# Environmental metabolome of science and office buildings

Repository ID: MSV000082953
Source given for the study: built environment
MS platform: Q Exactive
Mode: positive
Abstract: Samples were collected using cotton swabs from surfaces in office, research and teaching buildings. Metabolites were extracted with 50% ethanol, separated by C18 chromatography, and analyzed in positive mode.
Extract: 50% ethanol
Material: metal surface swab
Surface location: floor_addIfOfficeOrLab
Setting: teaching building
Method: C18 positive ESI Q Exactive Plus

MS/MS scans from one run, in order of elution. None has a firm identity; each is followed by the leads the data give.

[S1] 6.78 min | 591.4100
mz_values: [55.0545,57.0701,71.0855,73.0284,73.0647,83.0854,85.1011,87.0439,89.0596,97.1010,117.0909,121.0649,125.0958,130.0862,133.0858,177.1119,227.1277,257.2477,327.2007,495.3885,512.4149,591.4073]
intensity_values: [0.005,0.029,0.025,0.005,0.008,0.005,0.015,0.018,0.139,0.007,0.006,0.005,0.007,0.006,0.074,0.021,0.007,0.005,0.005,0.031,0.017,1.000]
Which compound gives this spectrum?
Ion formula probably C29H60NaO10+. Another ion of the same compound would help confirm this. (p = 0.54).
Assigned peaks: 57.0701 C4H9+; 71.0855 C5H11+; 73.0647 C4H9O+; 85.1011 C6H13+; 87.0439 C4H7O2+; 89.0596 C4H9O2+; 97.1010 C7H13+; 117.0909 C6H13O2+; 125.0958 C8H13O+; 133.0858 C6H13O3+; 177.1119 C8H17O4+; 227.1277 C12H19O4+; 495.3885 C26H55O8+ (loss of C3H5NaO2); 591.4073 precursor

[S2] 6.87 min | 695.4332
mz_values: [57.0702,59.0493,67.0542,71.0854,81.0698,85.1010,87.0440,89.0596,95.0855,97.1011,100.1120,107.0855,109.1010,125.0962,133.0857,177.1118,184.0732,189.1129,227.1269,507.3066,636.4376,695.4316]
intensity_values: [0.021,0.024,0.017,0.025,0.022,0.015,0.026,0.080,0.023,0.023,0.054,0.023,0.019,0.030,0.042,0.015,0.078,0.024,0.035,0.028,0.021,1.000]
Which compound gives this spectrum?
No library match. Formula: undetermined. By mass alone: 133.0857 C6H13O3+, 125.0962 C8H13O+, 109.1010 C8H13+, 107.0855 C8H11+, 100.1120 C6H14N+, 97.1011 C7H13+, 95.0855 C7H11+, 89.0596 C4H9O2+, 87.0440 C4H7O2+, 85.1010 C6H13+, 81.0698 C6H9+, 71.0854 C5H11+, 67.0542 C5H7+, 59.0493 C3H7O+, 57.0702 C4H9+. Often a marker: 133.0857 (polyethylene glycol unit), 89.0596 (polyethylene glycol unit); isomers are possible.

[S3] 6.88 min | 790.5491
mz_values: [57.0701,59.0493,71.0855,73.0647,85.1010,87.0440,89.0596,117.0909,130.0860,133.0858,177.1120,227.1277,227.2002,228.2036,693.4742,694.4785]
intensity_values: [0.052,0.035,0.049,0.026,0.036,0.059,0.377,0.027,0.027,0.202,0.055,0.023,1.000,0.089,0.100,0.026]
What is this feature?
Likely CCCCCCCCCCCC(=O)OCCOCCOCCOCCOCCOCCOCCOCCOCCOCCOCCOCCOCCO or a close isomer (C38H76O15, [M+NH4]+). Class: Fatty Acyls. (p = 0.71).
Assigned peaks: 57.0701 C4H9+; 71.0855 C5H11+; 87.0440 C4H7O2+; 89.0596 C4H9O2+; 133.0858 C6H13O3+; 177.1120 C8H17O4+; 227.2002 C14H27O2+
Structure candidates for C38H76O15 [M+NH4]+, most likely first: CCCCCCCCCCCC(=O)OCCOCCOCCOCCOCCOCCOCCOCCOCCOCCOCCOCCOCCO 0.71; none of these 0.29

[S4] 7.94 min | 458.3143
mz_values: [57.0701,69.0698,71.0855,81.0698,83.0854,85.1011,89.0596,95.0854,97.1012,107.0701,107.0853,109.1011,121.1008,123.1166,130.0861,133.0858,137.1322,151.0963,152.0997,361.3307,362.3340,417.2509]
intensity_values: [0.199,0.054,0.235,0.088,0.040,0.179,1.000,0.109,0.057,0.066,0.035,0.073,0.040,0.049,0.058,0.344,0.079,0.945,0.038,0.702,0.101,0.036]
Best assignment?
C21H48NO7S+; most likely C21H44O7S as [M+NH4]+. No structure assigned. (p = 0.76).
Assigned peaks: 57.0701 C4H9+; 69.0698 C5H9+; 71.0855 C5H11+; 81.0698 C6H9+; 85.1011 C6H13+; 89.0596 C4H9O2+; 95.0854 C7H11+; 97.1012 C7H13+; 107.0701 C4H11O3+; 109.1011 C8H13+; 121.1008 C9H13+; 123.1166 C9H15+; 133.0858 C6H13O3+; 137.1322 C10H17+; 151.0963 C6H15O4+; 361.3307 C21H45O4+ (loss of H3NO3S)
Structure candidates for C21H44O7S [M+NH4]+, most likely first: 2-[2-(2-pentadecoxyethoxy)ethoxy]ethyl hydrogen sulfate, CCCCCCCCCCCCCCCOCCOCCOCCOS(=O)(=O)O 0.43; none of these 0.57

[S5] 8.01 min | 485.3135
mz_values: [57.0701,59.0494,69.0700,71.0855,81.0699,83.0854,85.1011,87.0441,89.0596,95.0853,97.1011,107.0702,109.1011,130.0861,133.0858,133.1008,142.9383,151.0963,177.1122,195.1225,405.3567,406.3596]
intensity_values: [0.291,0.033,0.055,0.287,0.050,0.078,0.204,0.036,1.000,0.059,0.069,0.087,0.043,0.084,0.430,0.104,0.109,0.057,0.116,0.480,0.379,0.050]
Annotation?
Ion formula probably C23H49O8S+. (p = 0.67).
Assigned peaks: 57.0701 C4H9+; 69.0700 C5H9+; 71.0855 C5H11+; 81.0699 C6H9+; 83.0854 C6H11+; 85.1011 C6H13+; 89.0596 C4H9O2+; 95.0853 C7H11+; 97.1011 C7H13+; 107.0702 C4H11O3+; 109.1011 C8H13+; 133.0858 C6H13O3+; 133.1008 C10H13+; 151.0963 C6H15O4+; 177.1122 C8H17O4+; 195.1225 C8H19O5+; 405.3567 C23H49O5+ (loss of SO3)
Structure candidates for C23H48O8S [M+H]+, most likely first: CCCCCCCCCCCCCCCOCCOCCOCCOCCOS(=O)(=O)O 0.40; none of these 0.60

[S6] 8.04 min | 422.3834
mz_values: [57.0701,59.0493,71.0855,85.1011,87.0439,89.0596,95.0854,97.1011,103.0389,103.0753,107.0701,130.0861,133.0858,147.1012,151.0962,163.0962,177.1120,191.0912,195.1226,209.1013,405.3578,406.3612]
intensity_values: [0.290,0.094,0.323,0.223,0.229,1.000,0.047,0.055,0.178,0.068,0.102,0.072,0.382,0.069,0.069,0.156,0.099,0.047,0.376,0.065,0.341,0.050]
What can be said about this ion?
Tentatively 2-[2-[2-(2-pentadecoxyethoxy)ethoxy]ethoxy]ethanol, CCCCCCCCCCCCCCCOCCOCCOCCOCCO or a related isomer (C23H48O5, [M+NH4]+). Class: Organooxygen compounds. (p = 0.68).
Assigned peaks: 57.0701 C4H9+; 59.0493 C3H7O+; 71.0855 C5H11+; 85.1011 C6H13+; 87.0439 C4H7O2+; 95.0854 C7H11+; 97.1011 C7H13+; 103.0389 C4H7O3+; 103.0753 C5H11O2+; 107.0701 C4H11O3+; 147.1012 C7H15O3+; 151.0962 C6H15O4+; 163.0962 C7H15O4+; 195.1226 C8H19O5+; 405.3578 C23H49O5+ (loss of NH3)
Structure candidates for C23H48O5 [M+NH4]+, most likely first: 2-[2-[2-(2-pentadecoxyethoxy)ethoxy]ethoxy]ethanol, CCCCCCCCCCCCCCCOCCOCCOCCOCCO 0.68; none of these 0.32

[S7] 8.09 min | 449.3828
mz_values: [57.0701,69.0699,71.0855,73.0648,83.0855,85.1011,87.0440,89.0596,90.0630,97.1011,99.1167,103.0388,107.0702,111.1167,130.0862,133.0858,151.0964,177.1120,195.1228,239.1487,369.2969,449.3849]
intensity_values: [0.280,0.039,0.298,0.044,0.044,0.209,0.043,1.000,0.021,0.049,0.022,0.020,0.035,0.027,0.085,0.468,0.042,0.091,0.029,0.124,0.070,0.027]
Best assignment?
Tentatively CCCCCCCCCCCCCCCOCCOCCOCCOCCOCCO or a related isomer (C25H52O6, [M+H]+). Class: Organooxygen compounds. (p = 0.63).
Assigned peaks: 57.0701 C4H9+; 71.0855 C5H11+; 73.0648 C4H9O+; 83.0855 C6H11+; 85.1011 C6H13+; 87.0440 C4H7O2+; 97.1011 C7H13+; 151.0964 C6H15O4+; 239.1487 C10H23O6+; 449.3849 precursor
Structure candidates for C25H52O6 [M+H]+, most likely first: CCCCCCCCCCCCCCCOCCOCCOCCOCCOCCO 0.63; none of these 0.37

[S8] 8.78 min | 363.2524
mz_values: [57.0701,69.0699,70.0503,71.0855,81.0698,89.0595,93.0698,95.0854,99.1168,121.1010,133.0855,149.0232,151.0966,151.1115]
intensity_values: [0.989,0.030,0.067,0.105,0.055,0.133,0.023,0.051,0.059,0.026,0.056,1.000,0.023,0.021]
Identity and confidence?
Tentatively Diheptyl phthalate, CCCCCCCOC(=O)c1ccccc1C(=O)OCCCCCCC or a related isomer (C22H34O4, [M+H]+). Class: Benzene and substituted derivatives. (p = 0.63).
Assigned peaks: 57.0701 C4H9+; 71.0855 C5H11+; 81.0698 C6H9+; 95.0854 C7H11+; 99.1168 C7H15+; 149.0232 C8H5O3+
Structure candidates for C22H34O4 [M+H]+, most likely first: Diisoheptyl phthalate, CC(C)CCCCOC(=O)c1ccccc1C(=O)OCCCCC(C)C 0.30; Diheptyl phthalate, CCCCCCCOC(=O)c1ccccc1C(=O)OCCCCCCC 0.13; bis(4,4-dimethylpentyl) benzene-1,2-dicarboxylate, CC(C)(C)CCCOC(=O)c1ccccc1C(=O)OCCCC(C)(C)C 0.08; bis(2-ethylpentyl) benzene-1,2-dicarboxylate, CCCC(CC)COC(=O)c1ccccc1C(=O)OCC(CC)CCC 0.05; bis(4-methylhexyl) benzene-1,2-dicarboxylate, CCC(C)CCCOC(=O)c1ccccc1C(=O)OCCCC(C)CC 0.05; none of these 0.39

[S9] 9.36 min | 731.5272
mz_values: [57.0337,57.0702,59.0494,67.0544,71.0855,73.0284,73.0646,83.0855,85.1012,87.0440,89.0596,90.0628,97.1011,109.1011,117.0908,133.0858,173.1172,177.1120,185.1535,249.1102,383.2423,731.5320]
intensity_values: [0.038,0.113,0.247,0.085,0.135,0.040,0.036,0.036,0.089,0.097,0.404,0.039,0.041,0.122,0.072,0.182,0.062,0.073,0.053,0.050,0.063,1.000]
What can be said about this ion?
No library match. Tentative formulas, best first: C40H75O11+ (93% of fragment height). By mass alone: 173.1172 C9H17O3+, 133.0858 C6H13O3+, 117.0908 C6H13O2+, 109.1011 C8H13+, 97.1011 C7H13+, 89.0596 C4H9O2+, 87.0440 C4H7O2+, 85.1012 C6H13+, 83.0855 C6H11+, 73.0646 C4H9O+, 73.0284 C3H5O2+, 71.0855 C5H11+, 67.0544 C5H7+, 59.0494 C3H7O+, 57.0702 C4H9+, 57.0337 C3H5O+. Often a marker: 133.0858 (polyethylene glycol unit), 89.0596 (polyethylene glycol unit); isomers are possible.

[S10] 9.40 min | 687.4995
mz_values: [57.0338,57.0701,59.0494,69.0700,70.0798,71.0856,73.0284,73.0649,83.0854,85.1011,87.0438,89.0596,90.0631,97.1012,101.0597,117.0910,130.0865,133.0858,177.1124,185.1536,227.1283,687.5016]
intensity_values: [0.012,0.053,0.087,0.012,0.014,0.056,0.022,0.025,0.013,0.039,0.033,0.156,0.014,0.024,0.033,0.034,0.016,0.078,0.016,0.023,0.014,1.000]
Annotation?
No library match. Formula: undetermined. By mass alone: 133.0858 C6H13O3+, 130.0865 C6H12NO2+, 117.0910 C6H13O2+, 101.0597 C5H9O2+, 97.1012 C7H13+, 89.0596 C4H9O2+, 87.0438 C4H7O2+, 85.1011 C6H13+, 83.0854 C6H11+, 73.0649 C4H9O+, 73.0284 C3H5O2+, 71.0856 C5H11+, 69.0700 C5H9+, 59.0494 C3H7O+, 57.0701 C4H9+, 57.0338 C3H5O+. Often a marker: 133.0858 (polyethylene glycol unit), 89.0596 (polyethylene glycol unit); isomers are possible.

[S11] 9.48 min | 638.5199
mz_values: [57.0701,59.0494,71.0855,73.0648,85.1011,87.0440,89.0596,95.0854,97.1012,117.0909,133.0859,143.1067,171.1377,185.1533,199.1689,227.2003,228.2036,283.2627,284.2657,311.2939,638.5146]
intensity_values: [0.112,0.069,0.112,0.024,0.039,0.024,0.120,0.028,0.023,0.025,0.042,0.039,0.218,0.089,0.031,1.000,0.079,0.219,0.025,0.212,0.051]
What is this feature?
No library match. Tentative formulas, best first: C34H72NO9+ (93% of fragment height). If right, neutral C34H68O9, [M+NH4]+. Under C34H72NO9+: assigned ions: 311.2939 C20H39O2+, 283.2627 C18H35O2+, 227.2003 C14H27O2+, 185.1533 C11H21O2+, 171.1377 C10H19O2+, 71.0855 C5H11+, 59.0494 C3H7O+, 57.0701 C4H9+.
